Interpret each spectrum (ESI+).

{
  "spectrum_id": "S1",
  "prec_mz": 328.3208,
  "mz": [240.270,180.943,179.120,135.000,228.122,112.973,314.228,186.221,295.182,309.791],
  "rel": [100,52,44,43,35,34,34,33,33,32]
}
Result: Tentative composition C20H42NO2+. Much of the strong signal is not assigned to this ion. RT = 602 s Collision energy 15.

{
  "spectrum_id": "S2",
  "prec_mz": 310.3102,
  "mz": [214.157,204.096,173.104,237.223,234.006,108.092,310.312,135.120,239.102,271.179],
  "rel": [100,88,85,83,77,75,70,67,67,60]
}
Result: Tentative composition C20H40NO+. Another ion of the same compound would help confirm this. Much of the strong signal is not assigned to this ion. The spectrum may be mixed. RT = 614 s Collision energy 15.

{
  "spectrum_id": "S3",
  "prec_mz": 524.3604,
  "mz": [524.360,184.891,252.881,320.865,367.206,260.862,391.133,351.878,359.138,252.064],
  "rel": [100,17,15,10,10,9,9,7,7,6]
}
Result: Likely multiply charged ion. Another ion of the same compound would help confirm this. Confidence 0.90. The spectrum may be mixed. RT = 635 s Collision energy 15.

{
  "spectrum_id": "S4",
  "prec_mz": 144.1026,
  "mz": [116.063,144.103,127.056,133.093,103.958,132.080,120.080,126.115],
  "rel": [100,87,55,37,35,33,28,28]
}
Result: Tentative composition C7H14NO2+. A better scan would help confirm this. Much of the strong signal is not assigned to this ion. RT = 650 s Collision energy 15.

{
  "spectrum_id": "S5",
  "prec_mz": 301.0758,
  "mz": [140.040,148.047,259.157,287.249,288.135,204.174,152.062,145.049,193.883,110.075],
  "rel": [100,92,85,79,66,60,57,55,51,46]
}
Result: The ion is C18H15NaOP+. Another ion of the same compound would help confirm this. Much of the strong signal is not assigned to this ion. The spectrum may be mixed. RT = 659 s Collision energy 15.

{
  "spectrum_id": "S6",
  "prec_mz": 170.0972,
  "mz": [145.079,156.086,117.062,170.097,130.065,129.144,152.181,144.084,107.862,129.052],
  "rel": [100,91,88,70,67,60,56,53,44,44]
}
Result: The ion is C12H12N+. A better scan would help confirm this. Much of the strong signal is not assigned to this ion. RT = 667 s Collision energy 15.

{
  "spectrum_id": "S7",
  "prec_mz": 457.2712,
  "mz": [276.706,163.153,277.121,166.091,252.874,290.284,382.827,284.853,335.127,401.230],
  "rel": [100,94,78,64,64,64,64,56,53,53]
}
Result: Tentative composition C26H42KO4+. Another ion of the same compound would help confirm this. Much of the strong signal is not assigned to this ion. RT = 669 s Collision energy 15.

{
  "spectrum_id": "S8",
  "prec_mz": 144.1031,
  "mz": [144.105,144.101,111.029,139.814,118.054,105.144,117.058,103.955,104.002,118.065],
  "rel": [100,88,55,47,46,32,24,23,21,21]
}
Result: The ion is C7H14NO2+. A better scan would help confirm this. Much of the strong signal is not assigned to this ion. The spectrum may be mixed. RT = 687 s Collision energy 15.

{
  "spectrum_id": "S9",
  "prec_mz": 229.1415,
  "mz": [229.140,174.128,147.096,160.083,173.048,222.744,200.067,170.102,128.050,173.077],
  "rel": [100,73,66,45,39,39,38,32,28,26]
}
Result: Unknown. RT = 699 s Collision energy 15.

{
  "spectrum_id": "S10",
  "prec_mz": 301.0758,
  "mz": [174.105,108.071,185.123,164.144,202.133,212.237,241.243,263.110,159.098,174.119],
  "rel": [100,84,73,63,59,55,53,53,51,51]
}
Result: The ion is C18H15NaOP+. Another ion of the same compound would help confirm this. Much of the strong signal is not assigned to this ion. The spectrum may be mixed. RT = 725 s Collision energy 15.

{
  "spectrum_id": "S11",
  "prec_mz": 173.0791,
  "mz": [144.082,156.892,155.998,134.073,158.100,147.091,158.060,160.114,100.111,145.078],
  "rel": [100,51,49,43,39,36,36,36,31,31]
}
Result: No annotation. RT = 732 s Collision energy 15.

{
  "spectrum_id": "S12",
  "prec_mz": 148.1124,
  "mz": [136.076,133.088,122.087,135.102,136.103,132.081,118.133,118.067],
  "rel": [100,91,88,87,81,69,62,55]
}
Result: C10H14N+; most likely C10H13N as [M+H]+. No structure assigned. Much of the strong signal is not assigned to this ion. The spectrum may be mixed. RT = 733 s Collision energy 15.

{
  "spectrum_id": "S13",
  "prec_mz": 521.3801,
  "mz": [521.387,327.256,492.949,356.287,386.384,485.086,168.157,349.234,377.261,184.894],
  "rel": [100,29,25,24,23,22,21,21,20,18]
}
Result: Tentative composition C29H54NaO6+. A better scan would help confirm this. Much of the strong signal is not assigned to this ion. RT = 755 s Collision energy 15.

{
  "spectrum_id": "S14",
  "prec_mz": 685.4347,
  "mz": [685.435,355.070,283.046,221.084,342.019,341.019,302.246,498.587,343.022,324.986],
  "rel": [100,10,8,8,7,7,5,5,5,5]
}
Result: Tentative composition C42H63NaO4P+. Another ion of the same compound would help confirm this. RT = 780 s Collision energy 15.

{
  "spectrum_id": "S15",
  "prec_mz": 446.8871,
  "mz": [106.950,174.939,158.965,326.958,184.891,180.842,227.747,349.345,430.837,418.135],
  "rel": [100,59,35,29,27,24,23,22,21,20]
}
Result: Likely inorganic or metal-containing ion. A better scan would help confirm this. Confidence 0.78. RT = 796 s Collision energy 15.

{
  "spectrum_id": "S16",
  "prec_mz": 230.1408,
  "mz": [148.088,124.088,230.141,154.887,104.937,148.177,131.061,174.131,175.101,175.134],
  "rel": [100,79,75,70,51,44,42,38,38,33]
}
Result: Tentative composition C12H16N5+. This spectrum alone may not be enough to confirm it. Much of the strong signal is not assigned to this ion. RT = 800 s Collision energy 15.

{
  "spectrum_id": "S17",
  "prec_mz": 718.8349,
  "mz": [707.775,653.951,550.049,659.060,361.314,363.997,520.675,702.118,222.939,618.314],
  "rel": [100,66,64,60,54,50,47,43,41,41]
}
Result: Reads as salt cluster ion (C10H10O20Na10K+). A better scan would help confirm this. Confidence 0.81. RT = 802 s Collision energy 15.

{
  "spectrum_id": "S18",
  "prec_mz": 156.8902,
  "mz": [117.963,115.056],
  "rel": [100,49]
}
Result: Likely inorganic or metal-containing ion. A better scan would help confirm this. Confidence 0.77. RT = 815 s Collision energy 15.

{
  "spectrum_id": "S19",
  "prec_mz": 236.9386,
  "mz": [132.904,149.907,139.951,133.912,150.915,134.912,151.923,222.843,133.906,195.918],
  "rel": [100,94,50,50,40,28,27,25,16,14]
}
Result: Likely inorganic or metal-containing ion. A better scan would help confirm this. Confidence 0.78. RT = 824 s Collision energy 15.

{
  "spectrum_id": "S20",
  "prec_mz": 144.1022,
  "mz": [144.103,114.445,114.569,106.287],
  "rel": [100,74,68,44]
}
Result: Tentative composition C7H14NO2+. A better scan would help confirm this. Much of the strong signal is not assigned to this ion. RT = 828 s Collision energy 15.

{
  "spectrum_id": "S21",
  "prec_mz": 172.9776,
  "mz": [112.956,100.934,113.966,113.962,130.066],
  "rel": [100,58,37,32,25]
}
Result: Likely inorganic or metal-containing ion. Confidence 0.80. The spectrum may be mixed. RT = 832 s Collision energy 15.

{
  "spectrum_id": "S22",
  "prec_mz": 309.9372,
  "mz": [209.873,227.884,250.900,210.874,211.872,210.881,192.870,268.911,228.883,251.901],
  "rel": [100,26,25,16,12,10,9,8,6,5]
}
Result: Likely inorganic or metal-containing ion. Confidence 0.80. RT = 834 s Collision energy 15.

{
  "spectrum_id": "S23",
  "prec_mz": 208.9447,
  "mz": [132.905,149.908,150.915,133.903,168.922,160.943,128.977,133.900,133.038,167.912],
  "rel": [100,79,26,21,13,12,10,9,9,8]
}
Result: Likely inorganic or metal-containing ion. Confidence 0.80. RT = 838 s Collision energy 15.

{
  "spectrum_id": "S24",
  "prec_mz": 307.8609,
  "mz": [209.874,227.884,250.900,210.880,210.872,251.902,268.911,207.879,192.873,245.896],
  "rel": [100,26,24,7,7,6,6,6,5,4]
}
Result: Likely inorganic or metal-containing ion. Confidence 0.80. RT = 842 s Collision energy 15.

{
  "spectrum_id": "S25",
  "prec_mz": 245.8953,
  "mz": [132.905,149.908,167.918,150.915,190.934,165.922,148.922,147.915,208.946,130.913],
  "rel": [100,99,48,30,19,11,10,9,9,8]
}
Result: Likely inorganic or metal-containing ion. Confidence 0.80. RT = 844 s Collision energy 15.

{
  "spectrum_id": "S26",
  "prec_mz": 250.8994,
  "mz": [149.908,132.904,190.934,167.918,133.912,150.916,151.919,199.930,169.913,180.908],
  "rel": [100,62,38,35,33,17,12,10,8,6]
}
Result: Likely inorganic or metal-containing ion. Confidence 0.80. RT = 849 s Collision energy 15.

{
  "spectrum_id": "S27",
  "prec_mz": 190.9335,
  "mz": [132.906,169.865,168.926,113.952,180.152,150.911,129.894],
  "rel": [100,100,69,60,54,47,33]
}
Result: Likely inorganic or metal-containing ion. A better scan would help confirm this. Confidence 0.78. RT = 852 s Collision energy 15.

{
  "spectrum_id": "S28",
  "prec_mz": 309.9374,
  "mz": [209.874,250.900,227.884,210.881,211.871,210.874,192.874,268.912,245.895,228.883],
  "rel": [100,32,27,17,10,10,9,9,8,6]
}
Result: Likely inorganic or metal-containing ion. Confidence 0.80. RT = 857 s Collision energy 15.

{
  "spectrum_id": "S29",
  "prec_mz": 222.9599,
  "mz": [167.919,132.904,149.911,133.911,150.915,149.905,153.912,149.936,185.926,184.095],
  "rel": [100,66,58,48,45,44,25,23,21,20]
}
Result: Likely inorganic or metal-containing ion. A better scan would help confirm this. Confidence 0.78. RT = 860 s Collision energy 15.

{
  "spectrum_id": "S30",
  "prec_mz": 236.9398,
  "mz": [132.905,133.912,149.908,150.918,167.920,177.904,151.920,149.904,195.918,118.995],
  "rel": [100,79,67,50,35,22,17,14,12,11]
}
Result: Likely inorganic or metal-containing ion. Confidence 0.80. RT = 881 s Collision energy 15.

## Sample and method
Mass spectrometer: Waters SYNAPT G2-S
